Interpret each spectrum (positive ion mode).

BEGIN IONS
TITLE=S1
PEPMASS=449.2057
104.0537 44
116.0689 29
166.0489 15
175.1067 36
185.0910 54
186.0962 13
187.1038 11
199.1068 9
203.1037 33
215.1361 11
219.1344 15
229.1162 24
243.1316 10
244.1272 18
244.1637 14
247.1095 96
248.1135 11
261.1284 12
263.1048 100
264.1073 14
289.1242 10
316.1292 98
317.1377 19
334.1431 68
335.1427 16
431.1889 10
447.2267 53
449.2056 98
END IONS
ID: Tentatively CSCCC(NC(=O)C(NC(=O)C(N)C(C)O)C(C)O)C(=O)N1CCCC1C(=O)O or a related isomer (C18H32N4O7S, [M+H]+). Likely class: Carboxylic acids and derivatives. It comes off at 1.8 min.
Possible structures for C18H32N4O7S [M+H]+ (probability): CSCCC(NC(=O)C(NC(=O)C(N)C(C)O)C(C)O)C(=O)N1CCCC1C(=O)O, p=0.38; none of these, p=0.62
Peak assignments: m/z 449.2056 precursor; m/z 335.1427 C17H23N2O3S+; m/z 263.1048 C10H19N2O4S+; m/z 247.1095 C10H19N2O3S+; m/z 244.1637 C11H22N3O3+; m/z 244.1272 C10H18N3O4+; m/z 219.1344 C9H19N2O4+; m/z 203.1037 C8H15N2O4+; m/z 199.1068 C9H15N2O3+; m/z 185.0910 C8H13N2O3+; m/z 175.1067 C7H15N2O3+; m/z 166.0489 C8H8NO3+; m/z 104.0537 C4H10NS+

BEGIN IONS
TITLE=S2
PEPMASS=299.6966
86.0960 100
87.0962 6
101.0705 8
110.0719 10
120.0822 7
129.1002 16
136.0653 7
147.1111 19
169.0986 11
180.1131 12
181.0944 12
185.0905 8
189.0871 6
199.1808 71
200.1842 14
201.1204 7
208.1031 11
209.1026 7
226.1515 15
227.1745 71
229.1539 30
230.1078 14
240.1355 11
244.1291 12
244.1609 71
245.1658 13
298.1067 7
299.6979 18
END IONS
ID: Fragments with one fitting formula: 86.0960 C5H12N+. It comes off at 1.7 min.

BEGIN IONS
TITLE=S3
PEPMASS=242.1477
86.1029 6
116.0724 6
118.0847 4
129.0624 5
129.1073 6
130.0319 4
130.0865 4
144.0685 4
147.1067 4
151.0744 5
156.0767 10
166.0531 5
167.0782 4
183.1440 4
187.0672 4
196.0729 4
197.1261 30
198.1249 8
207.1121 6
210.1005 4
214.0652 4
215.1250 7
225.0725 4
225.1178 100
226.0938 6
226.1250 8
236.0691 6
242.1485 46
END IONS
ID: Losses from the precursor: CH3NO to 197.1261. Fragments with one fitting formula: 116.0724 C5H10NO2+. It comes off at 1.8 min.

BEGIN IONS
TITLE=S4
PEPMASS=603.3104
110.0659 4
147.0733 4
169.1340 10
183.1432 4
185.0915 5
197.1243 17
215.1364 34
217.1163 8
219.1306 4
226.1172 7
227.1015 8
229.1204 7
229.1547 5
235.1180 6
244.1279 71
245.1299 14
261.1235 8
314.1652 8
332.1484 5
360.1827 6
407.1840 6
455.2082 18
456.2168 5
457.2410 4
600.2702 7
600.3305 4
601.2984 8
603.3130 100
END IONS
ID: [M+H]+ of C29H42N6O8; probably CC(C)C(N)C(=O)N1CCCC1C(=O)NC(Cc1ccc(O)cc1)C(=O)N1CCCC1C(=O)NC(CCC(N)=O)C(=O)O or a near isomer. Likely class: Polypeptides. A better scan would help confirm this. It comes off at 2.2 min.
Possible structures for C29H42N6O8 [M+H]+ (probability): CC(C)C(N)C(=O)N1CCCC1C(=O)NC(Cc1ccc(O)cc1)C(=O)N1CCCC1C(=O)NC(CCC(N)=O)C(=O)O, p=0.72; none of these, p=0.28
Peak assignments: m/z 603.3130 precursor; m/z 456.2168 C24H30N3O6+; m/z 261.1235 C14H17N2O3+; m/z 244.1279 C10H18N3O4+; m/z 229.1547 C11H21N2O3+; m/z 226.1172 C10H16N3O3+; m/z 197.1243 C5H17N4O4+; m/z 185.0915 C8H13N2O3+; m/z 169.1340 C9H17N2O+

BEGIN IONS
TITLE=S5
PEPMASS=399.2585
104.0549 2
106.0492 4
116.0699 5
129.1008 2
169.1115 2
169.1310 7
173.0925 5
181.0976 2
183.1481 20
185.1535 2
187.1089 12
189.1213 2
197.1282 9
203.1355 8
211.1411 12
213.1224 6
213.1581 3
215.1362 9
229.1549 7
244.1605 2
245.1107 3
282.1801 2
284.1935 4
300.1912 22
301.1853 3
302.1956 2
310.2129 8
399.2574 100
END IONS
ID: Ion C19H35N4O5+, likely [M+H]+ of C19H34N4O5; structure open. It comes off at 2.2 min.
Peak assignments: m/z 399.2574 precursor; m/z 310.2129 C16H28N3O3+ loss of C3H7NO2; m/z 301.1853 C13H25N4O4+ loss of C6H10O; m/z 300.1912 C14H26N3O4+ loss of C5H9NO; m/z 284.1935 C14H26N3O3+; m/z 282.1801 C14H24N3O3+; m/z 245.1107 C10H17N2O5+; m/z 229.1549 C11H21N2O3+; m/z 215.1362 C10H19N2O3+; m/z 213.1581 C11H21N2O2+; m/z 213.1224 C10H17N2O3+; m/z 211.1411 C6H19N4O4+; m/z 197.1282 C10H17N2O2+; m/z 189.1213 C8H17N2O3+; m/z 187.1089 C8H15N2O3+; m/z 183.1481 C10H19N2O+; m/z 181.0976 C9H13N2O2+; m/z 173.0925 C7H13N2O3+; m/z 129.1008 C6H13N2O+; m/z 116.0699 C5H10NO2+; m/z 106.0492 C3H8NO3+

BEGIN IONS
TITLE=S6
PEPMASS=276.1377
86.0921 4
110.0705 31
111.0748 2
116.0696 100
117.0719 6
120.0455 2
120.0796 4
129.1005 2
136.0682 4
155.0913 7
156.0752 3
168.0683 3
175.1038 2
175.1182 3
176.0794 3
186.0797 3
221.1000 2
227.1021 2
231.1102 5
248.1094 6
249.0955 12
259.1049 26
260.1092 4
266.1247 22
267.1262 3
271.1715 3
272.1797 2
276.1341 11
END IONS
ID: Fragments with one fitting formula: 116.0696 C5H10NO2+. Tentative formulas, best first: C11H22N3O3S+ (49% of fragment height). It comes off at 1.8 min.

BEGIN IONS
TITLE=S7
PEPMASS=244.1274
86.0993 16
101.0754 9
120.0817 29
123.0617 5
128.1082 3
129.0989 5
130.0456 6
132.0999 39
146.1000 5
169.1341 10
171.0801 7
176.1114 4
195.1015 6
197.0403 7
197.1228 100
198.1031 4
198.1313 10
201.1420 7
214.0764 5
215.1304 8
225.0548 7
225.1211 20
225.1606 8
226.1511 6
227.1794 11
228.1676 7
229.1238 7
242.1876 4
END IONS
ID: Tentative composition C10H18N3O4+. A better scan would help confirm this. It comes off at 2.3 min.

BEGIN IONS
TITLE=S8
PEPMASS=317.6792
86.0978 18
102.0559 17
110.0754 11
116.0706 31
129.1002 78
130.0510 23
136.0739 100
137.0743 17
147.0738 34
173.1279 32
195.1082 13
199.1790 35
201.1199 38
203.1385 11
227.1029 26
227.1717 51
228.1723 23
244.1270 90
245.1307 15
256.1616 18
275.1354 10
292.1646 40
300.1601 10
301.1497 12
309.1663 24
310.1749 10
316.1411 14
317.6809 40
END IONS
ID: Fragments with one fitting formula: 116.0706 C5H10NO2+, 102.0559 C4H8NO2+, 86.0978 C5H12N+. It comes off at 1.8 min.

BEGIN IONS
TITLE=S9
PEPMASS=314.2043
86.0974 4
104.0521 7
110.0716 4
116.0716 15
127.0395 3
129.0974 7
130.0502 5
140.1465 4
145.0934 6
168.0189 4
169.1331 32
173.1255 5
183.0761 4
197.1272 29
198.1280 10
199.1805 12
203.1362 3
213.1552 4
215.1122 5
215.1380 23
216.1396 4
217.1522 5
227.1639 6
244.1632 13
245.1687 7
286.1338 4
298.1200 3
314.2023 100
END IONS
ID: Fragments with one fitting formula: 116.0716 C5H10NO2+, 86.0974 C5H12N+. It comes off at 1.8 min.

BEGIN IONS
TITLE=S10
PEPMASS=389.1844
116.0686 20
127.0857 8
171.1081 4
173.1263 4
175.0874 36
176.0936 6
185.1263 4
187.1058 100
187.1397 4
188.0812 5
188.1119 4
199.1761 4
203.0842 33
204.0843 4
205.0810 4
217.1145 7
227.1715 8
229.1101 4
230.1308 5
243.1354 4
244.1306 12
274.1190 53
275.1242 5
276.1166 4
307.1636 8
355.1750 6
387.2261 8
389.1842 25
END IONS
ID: Ion C16H29N4O5S+, likely [M+H]+ of C16H28N4O5S; structure open. Likely class: Polypeptides. It comes off at 1.7 min.
Possible structures for C16H28N4O5S [M+H]+ (probability): CSCCC(NC(=O)C(C)N)C(=O)NC(C)C(=O)N1CCCC1C(=O)O (in silico), p=0.08; CSCCC(N)C(=O)NC(C)C(=O)NC(C)C(=O)N1CCCC1C(=O)O (in silico), p=0.03; none of these, p=0.89
Peak assignments: m/z 389.1842 precursor; m/z 307.1636 C16H23N2O4+ loss of H6N2OS; m/z 276.1166 C14H18N3OS+; m/z 188.0812 C10H10N3O+; m/z 187.1058 C8H15N2O3+; m/z 185.1263 C9H17N2O2+; m/z 175.0874 C10H11N2O+; m/z 127.0857 C6H11N2O+

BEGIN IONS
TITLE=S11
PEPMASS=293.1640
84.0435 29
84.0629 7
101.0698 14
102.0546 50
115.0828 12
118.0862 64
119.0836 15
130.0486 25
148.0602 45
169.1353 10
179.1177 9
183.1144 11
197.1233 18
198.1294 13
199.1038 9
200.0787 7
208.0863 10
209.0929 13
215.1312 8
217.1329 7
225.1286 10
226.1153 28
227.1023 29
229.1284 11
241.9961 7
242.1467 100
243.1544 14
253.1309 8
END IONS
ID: Fragments with one fitting formula: 169.1353 C9H17N2O+, 118.0862 C5H12NO2+, 102.0546 C4H8NO2+, 101.0698 C4H9N2O+. It comes off at 2.3 min.

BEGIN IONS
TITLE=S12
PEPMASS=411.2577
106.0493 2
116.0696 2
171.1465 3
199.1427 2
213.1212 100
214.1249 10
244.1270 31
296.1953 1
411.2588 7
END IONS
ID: [M+H]+ of C20H34N4O5; probably CC(C)C(N)C(=O)NC(C(=O)N1CCCC1C(=O)N1CCCC1C(=O)O)C(C)C or a near isomer. Likely class: Polypeptides. It comes off at 1.8 min.
Possible structures for C20H34N4O5 [M+H]+ (probability): CC(C)C(N)C(=O)NC(C(=O)N1CCCC1C(=O)N1CCCC1C(=O)O)C(C)C, p=0.74; none of these, p=0.26
Peak assignments: m/z 411.2588 precursor; m/z 244.1270 C10H18N3O4+

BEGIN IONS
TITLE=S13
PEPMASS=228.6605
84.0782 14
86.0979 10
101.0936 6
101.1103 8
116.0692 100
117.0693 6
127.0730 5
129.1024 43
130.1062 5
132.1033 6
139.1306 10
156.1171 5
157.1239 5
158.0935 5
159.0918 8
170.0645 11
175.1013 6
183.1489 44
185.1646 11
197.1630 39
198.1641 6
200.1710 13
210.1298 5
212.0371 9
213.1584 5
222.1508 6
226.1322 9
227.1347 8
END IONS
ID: Unassigned. It comes off at 1.9 min.

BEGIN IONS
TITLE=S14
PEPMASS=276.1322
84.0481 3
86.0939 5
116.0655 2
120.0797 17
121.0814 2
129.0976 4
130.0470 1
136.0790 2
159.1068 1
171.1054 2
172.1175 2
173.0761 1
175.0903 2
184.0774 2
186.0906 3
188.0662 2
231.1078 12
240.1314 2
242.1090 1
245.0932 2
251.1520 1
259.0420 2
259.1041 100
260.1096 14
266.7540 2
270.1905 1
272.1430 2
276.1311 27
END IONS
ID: Tentative composition C14H18N3O3+. A better scan would help confirm this. It comes off at 1.7 min.

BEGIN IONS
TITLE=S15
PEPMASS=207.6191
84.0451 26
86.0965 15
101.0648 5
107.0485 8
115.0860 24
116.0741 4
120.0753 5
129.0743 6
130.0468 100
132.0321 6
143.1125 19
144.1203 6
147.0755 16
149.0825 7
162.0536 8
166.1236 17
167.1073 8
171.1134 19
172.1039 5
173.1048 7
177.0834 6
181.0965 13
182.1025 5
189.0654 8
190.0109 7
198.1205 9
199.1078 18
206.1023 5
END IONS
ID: Not annotated. It comes off at 1.7 min.

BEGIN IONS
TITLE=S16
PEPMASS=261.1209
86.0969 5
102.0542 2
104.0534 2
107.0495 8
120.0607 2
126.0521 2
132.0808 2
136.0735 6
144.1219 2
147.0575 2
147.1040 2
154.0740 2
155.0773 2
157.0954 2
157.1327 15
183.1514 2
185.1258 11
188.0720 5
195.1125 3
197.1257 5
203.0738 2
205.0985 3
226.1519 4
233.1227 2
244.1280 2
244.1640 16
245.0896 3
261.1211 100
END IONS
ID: Ion formula C14H17N2O3+; adduct and structure open. A better scan would help confirm this. It comes off at 1.8 min.

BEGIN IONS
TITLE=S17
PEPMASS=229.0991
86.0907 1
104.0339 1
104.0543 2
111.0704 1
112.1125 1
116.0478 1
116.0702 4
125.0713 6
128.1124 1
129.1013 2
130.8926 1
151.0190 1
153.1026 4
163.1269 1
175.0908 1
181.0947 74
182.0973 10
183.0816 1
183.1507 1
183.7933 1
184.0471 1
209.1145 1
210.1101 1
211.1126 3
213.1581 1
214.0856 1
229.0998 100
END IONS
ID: Tentatively cyclo(methionylpropyl), CSCCC1NC(=O)C2CCCN2C1=O or a related isomer (C10H16N2O2S, [M+H]+). Likely class: Carboxylic acids and derivatives. It comes off at 2.1 min.
Possible structures for C10H16N2O2S [M+H]+ (probability): cyclo(methionylpropyl), CSCCC1NC(=O)C2CCCN2C1=O, p=0.60; none of these, p=0.40
Peak assignments: m/z 229.0998 precursor; m/z 181.0947 C9H13N2O2+ loss of CH4S; m/z 153.1026 C8H13N2O+ loss of C2H4OS; m/z 125.0713 C6H9N2O+; m/z 116.0702 C5H10NO2+

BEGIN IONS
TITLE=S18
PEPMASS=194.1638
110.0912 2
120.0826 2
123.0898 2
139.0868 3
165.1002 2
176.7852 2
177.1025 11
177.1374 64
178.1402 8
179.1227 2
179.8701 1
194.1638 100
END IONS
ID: Losses from the precursor: NH3 to 177.1374. Tentative formulas, best first: C11H20N3+ (37% of fragment height). If right, neutral C11H19N3, [M+H]+. It comes off at 1.8 min.

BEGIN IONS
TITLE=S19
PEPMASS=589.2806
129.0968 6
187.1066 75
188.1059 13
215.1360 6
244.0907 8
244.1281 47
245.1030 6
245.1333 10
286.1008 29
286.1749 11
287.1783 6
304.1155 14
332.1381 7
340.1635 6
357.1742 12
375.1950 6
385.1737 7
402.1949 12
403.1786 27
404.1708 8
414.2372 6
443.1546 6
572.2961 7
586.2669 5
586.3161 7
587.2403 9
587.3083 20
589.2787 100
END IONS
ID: Ion C24H41N6O11+, likely [M+H]+ of C24H40N6O11; structure open. A better scan would help confirm this. It comes off at 1.7 min.
Peak assignments: m/z 589.2787 precursor; m/z 404.1708 C21H26NO7+; m/z 332.1381 C8H22N5O9+; m/z 244.1281 C10H18N3O4+; m/z 188.1059 C12H14NO+; m/z 187.1066 C8H15N2O3+

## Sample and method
Study organism: Staphylococcus
Acquired on: maXis
Setting: healthy human skin isolate
Medium: Tryptic Soy Broth
Extract: methanol
Material: bacterial culture supernatant extract
Data set: Staphylococcus healthy skin isolates
